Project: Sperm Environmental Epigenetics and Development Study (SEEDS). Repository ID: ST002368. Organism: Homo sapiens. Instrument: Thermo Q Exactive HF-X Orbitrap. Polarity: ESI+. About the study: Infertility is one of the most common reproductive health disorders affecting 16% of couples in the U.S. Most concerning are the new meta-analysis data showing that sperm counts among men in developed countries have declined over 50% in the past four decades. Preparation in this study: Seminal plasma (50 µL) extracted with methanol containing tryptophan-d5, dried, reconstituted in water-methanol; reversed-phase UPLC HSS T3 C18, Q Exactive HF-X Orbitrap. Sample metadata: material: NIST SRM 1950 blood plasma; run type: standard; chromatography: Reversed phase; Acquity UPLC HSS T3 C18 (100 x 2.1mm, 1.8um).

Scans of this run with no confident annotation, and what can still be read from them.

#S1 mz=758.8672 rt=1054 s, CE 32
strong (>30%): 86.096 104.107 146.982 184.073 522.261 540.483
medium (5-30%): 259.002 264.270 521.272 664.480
Fragments with one fitting formula: 104.107 C5H14NO+, 86.096 C5H12N+. Often a marker: 104.107 (choline); isomers are possible. The spectrum may be mixed.

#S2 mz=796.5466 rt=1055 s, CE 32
strong (>30%): 86.096 [C5H12N+] 146.982 [C2H5NaO4P+] 184.073 613.479 737.474 [C39H71NaO9P+ (loss of C3H9N)]
medium (5-30%): 67.055 [C5H7+] 71.073 81.069 [C6H9+] 104.107 [C5H14NO+] 465.235
Likely the lipid PC 34:2;O (C42H80NO9P, [M+Na]+). (p = 0.80)

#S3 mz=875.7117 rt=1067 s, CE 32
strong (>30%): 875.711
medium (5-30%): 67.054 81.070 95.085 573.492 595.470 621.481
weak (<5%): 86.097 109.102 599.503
Fragments with one fitting formula: 95.085 C7H11+, 86.097 C5H12N+, 81.070 C6H9+, 67.054 C5H7+.

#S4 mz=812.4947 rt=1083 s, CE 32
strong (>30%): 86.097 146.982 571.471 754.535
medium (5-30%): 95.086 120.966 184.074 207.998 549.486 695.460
Fragments with one fitting formula: 95.086 C7H11+, 86.097 C5H12N+.

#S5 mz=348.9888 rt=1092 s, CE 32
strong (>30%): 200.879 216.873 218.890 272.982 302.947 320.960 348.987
Likely inorganic or metal-containing ion. (p = 0.65)

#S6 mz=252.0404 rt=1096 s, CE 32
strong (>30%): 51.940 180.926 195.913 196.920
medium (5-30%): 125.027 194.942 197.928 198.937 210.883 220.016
Likely inorganic or metal-containing ion. (p = 0.65) The spectrum may be mixed.

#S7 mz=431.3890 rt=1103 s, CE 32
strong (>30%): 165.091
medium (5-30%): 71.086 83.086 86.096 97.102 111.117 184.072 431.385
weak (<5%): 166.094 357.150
Fragments with one fitting formula: 165.091 C10H13O2+, 111.117 C8H15+, 97.102 C7H13+, 86.096 C5H12N+, 83.086 C6H11+, 71.086 C5H11+.

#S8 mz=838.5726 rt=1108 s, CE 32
strong (>30%): 86.096 [C5H12N+] 146.982 [C2H5NaO4P+] 655.506 779.500 [C45H73NaO7P+ (loss of C3H9N)]
medium (5-30%): 67.054 [C5H7+] 81.070 [C6H9+] 93.070 [C7H9+] 95.085 [C7H11+] 184.074 838.569 [C48H82NNaO7P+ (precursor)]
Ion formula probably C48H82NNaO7P+. This ion alone may not settle the call. (p = 0.74)

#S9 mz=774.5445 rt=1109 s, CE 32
strong (>30%): 184.074 [C5H15NO4P+]
medium (5-30%): 86.096 [C5H12N+] 125.000 [C2H6O4P+] 185.077 385.274 [C25H37O3+]
weak (<5%): 60.081 186.078 390.277
The ion is C45H77NO7P+. Likely class: Glycerophospholipids. A better scan would help confirm this. (p = 0.96)

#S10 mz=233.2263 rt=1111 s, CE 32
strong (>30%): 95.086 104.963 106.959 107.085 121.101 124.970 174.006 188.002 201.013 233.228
Ion formula probably C17H29+. A better scan would help confirm this. Some main peaks are unassigned, so the spectrum may be mixed. The spectrum may be mixed.

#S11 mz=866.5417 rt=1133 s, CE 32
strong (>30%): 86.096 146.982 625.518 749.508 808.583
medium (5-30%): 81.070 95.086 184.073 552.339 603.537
Fragments with one fitting formula: 95.086 C7H11+, 86.096 C5H12N+, 81.070 C6H9+.

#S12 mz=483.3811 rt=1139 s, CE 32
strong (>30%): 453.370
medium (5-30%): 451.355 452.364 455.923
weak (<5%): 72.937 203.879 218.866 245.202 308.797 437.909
Mass differences fit CH2O to 453.370. Tentative formulas, best first: C30H52NaO3+ (score 0.11, explains 57%).

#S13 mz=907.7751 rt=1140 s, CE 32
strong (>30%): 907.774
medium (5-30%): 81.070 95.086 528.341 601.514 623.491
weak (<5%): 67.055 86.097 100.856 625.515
Fragments with one fitting formula: 95.086 C7H11+, 86.097 C5H12N+, 81.070 C6H9+, 67.055 C5H7+. Often a marker: 86.097 (leucine or isoleucine immonium); isomers are possible.

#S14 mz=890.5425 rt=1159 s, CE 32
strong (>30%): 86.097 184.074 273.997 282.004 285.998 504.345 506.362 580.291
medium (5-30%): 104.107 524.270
Fragments with one fitting formula: 104.107 C5H14NO+, 86.097 C5H12N+. Often a marker: 104.107 (choline); isomers are possible.

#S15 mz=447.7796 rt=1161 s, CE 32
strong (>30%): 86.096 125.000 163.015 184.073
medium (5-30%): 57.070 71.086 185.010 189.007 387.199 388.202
Fragments with one fitting formula: 86.096 C5H12N+, 71.086 C5H11+, 57.070 C4H9+.

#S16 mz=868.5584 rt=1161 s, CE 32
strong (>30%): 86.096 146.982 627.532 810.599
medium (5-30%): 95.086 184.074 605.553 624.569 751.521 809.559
Fragments with one fitting formula: 95.086 C7H11+, 86.096 C5H12N+.

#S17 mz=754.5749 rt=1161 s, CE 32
strong (>30%): 57.070 [C4H9+] 71.086 [C5H11+] 85.101 [C6H13+] 146.982 337.275 [C21H37O3+] 613.560
medium (5-30%): 57.034 [C3H5O+] 95.087 [C7H11+] 302.796 418.313
The ion is C43H81NO7P+. Likely class: Glycerophospholipids. (p = 0.99)

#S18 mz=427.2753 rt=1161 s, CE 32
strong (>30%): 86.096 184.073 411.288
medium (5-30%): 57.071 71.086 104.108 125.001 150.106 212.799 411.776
Fragments with one fitting formula: 104.108 C5H14NO+, 86.096 C5H12N+, 71.086 C5H11+.

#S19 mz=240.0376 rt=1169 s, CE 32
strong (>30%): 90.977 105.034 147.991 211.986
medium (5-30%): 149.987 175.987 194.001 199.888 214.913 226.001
No confident match or formula. The spectrum may be mixed.
